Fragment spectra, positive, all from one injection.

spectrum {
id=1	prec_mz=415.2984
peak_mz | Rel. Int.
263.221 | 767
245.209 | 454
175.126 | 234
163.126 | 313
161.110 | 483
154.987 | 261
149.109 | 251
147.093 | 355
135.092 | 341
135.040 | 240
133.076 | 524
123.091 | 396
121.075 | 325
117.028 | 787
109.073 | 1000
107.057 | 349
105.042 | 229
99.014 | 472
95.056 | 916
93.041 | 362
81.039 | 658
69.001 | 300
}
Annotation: By mass alone: 133.076 C8H9N2+. RT 322 s.

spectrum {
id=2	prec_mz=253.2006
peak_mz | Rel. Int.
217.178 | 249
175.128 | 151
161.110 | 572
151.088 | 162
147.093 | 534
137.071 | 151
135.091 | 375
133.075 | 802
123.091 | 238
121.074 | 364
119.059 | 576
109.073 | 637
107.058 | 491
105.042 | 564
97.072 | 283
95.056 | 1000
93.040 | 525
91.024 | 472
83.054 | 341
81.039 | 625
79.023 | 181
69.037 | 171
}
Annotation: Losses from the precursor: 2 H2O to 217.178. By mass alone: 135.091 C8H11N2+. RT 337 s.

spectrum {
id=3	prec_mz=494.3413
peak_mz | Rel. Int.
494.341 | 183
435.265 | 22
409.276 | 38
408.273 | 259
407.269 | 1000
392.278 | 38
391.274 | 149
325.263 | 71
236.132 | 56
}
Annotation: Candidate ion formulas, none certain: C28H49NO4P+ (score 0.43, explains 81%). RT 298 s.

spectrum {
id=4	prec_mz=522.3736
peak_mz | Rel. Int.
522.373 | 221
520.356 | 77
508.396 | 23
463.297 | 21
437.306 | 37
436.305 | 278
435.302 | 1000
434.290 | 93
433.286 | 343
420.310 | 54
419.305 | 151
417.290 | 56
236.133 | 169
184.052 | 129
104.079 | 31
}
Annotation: Candidate ion formulas, none certain: C29H52N3O3S+ (score 0.14, explains 67%). RT 325 s.

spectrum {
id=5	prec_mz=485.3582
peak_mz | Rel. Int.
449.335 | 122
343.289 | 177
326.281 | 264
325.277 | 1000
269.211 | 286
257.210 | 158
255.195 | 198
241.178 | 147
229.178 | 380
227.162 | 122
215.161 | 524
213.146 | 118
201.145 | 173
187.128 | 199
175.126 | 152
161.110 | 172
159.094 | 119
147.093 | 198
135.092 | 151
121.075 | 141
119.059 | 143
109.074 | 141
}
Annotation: Losses from the precursor: 2 H2O to 449.335. RT 344 s.

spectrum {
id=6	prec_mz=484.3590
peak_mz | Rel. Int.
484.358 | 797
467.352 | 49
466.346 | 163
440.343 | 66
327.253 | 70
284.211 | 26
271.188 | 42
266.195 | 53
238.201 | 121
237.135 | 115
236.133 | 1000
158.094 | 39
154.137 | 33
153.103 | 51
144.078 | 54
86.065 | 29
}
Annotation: Losses from the precursor: H2O to 466.346. By mass alone: 153.103 C8H13N2O+. RT 297 s.

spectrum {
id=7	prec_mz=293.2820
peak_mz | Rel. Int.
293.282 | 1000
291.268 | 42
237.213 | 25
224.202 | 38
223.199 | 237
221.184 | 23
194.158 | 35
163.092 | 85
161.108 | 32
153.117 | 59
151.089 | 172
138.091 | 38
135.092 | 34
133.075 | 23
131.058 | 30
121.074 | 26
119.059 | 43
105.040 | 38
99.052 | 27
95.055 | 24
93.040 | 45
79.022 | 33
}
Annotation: Unknown. RT 272 s.

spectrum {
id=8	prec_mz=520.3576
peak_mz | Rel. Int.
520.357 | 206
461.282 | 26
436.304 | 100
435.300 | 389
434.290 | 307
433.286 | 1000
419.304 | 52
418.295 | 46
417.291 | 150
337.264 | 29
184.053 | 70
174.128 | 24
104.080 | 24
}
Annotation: Candidate ion formulas, none certain: C29H50N3O3S+ (score 0.26, explains 71%). RT 331 s.

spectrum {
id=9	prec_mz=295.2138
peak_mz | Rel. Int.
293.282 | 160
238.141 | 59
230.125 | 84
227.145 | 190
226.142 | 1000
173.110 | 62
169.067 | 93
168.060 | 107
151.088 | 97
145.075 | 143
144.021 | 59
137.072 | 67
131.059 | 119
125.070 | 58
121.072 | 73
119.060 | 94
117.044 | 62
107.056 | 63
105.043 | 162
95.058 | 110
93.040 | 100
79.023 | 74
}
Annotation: By mass alone: 145.075 C9H9N2+, 119.060 C7H7N2+. RT 265 s.

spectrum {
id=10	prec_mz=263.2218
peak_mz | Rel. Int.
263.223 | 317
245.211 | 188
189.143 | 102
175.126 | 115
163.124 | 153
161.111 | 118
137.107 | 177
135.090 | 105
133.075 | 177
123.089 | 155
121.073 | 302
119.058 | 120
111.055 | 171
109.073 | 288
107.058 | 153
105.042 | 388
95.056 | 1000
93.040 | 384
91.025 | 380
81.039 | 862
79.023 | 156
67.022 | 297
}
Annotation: Best ion formula, uncertain: C14H31O4+. Possibly formed in the source. Much of the strong signal is not assigned to this ion. RT 345 s.

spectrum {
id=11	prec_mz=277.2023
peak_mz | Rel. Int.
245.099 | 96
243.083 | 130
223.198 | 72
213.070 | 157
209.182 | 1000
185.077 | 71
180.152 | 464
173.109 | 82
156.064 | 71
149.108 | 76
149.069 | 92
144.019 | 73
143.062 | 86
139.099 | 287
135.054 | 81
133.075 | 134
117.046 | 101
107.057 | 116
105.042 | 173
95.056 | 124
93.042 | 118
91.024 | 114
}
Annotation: Unassigned. RT 265 s.

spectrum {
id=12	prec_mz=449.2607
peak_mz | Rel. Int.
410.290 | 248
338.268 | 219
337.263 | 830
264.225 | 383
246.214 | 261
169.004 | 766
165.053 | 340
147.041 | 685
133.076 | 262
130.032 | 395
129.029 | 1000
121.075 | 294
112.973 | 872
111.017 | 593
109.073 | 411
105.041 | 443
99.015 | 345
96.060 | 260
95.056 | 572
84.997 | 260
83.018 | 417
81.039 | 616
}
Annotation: By mass alone: 133.076 C8H9N2+. RT 312 s.

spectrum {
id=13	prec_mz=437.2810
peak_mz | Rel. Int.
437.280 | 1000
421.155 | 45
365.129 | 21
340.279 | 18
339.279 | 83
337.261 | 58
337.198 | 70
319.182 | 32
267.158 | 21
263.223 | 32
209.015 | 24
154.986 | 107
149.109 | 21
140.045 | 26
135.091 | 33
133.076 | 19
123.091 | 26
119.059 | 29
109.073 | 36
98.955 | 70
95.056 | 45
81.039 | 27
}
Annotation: By mass alone: 140.045 C5H6N3O2+, 135.091 C8H11N2+, 133.076 C8H9N2+, 123.091 C7H11N2+. RT 321 s.

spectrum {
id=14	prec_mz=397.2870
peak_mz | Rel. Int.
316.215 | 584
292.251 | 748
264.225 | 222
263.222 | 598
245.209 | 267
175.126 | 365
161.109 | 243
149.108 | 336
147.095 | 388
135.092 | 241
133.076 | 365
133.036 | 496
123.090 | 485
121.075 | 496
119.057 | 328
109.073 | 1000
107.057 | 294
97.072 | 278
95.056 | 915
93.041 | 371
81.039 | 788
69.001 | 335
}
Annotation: By mass alone: 135.092 C8H11N2+, 133.076 C8H9N2+. RT 314 s.

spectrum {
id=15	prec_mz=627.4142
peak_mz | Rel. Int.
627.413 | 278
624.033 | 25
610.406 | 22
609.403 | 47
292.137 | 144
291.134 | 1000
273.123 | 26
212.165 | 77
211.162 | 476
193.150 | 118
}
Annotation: Candidate ion formulas, none certain: C33H60N2O7P+ (score 0.16, explains 83%). RT 328 s.

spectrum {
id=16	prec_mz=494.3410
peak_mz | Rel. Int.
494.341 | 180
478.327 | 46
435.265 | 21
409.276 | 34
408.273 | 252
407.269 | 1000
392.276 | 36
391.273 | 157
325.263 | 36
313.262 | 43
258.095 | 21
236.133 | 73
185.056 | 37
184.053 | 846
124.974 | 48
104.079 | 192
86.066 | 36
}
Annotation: Candidate ion formulas, none certain: C28H49NO4P+ (score 0.49, explains 62%). RT 299 s.

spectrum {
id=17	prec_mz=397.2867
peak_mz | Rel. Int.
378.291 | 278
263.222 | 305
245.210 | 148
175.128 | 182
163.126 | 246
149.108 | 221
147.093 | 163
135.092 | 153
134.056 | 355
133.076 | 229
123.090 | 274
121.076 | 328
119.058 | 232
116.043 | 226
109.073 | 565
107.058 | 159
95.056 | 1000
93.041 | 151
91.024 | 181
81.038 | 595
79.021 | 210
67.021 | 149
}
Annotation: By mass alone: 133.076 C8H9N2+, 121.076 C7H9N2+. RT 322 s.

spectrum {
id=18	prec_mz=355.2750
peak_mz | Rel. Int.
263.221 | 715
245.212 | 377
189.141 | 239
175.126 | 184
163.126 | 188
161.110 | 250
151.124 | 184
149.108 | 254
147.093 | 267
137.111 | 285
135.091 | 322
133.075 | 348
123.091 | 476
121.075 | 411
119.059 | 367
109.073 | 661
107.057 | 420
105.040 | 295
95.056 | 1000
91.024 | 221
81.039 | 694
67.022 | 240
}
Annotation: By mass alone: 135.091 C8H11N2+. RT 346 s.

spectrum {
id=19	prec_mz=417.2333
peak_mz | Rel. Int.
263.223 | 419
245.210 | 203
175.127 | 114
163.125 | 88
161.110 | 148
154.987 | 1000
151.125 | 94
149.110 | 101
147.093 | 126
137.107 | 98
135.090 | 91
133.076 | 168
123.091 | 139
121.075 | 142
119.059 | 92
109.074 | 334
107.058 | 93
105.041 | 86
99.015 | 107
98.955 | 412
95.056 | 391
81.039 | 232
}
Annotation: By mass alone: 137.107 C8H13N2+, 133.076 C8H9N2+. RT 314 s.

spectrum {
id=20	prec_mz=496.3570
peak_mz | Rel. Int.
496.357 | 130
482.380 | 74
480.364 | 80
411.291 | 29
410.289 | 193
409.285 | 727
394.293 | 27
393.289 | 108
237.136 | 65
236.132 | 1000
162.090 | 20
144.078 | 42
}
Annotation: Candidate ion formulas, none certain: C28H51NO4P+ (score 0.56, explains 69%). The first would be C28H50NO4P as [M+H]+. RT 317 s.

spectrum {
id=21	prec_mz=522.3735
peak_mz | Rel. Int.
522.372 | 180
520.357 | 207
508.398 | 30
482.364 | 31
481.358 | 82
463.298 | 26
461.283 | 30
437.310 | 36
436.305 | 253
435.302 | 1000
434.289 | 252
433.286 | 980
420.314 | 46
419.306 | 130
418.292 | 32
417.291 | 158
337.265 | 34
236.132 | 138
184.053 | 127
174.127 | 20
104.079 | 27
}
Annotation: Candidate ion formulas, none certain: C29H52N3O3S+ (score 0.12, explains 67%). RT 328 s.

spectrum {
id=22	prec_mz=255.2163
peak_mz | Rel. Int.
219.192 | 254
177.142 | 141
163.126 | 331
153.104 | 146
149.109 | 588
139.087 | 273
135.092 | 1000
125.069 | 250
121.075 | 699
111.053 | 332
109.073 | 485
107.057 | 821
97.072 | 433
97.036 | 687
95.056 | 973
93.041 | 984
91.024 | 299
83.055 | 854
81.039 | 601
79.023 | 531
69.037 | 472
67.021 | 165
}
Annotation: By mass alone: 139.087 C7H11N2O+. RT 353 s.

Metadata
Species named by the depositors: Several mushrooms species
Mass spectrometer: impact HD
Study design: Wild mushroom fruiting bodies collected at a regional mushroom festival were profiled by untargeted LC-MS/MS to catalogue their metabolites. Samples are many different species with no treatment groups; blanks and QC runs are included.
Run details: extract: methanol; setting: wild collected, mushroom festival, rural; material: mushroom fruiting body tissue
Dataset: Mount Pisgah Mushrooms 2019 Samples
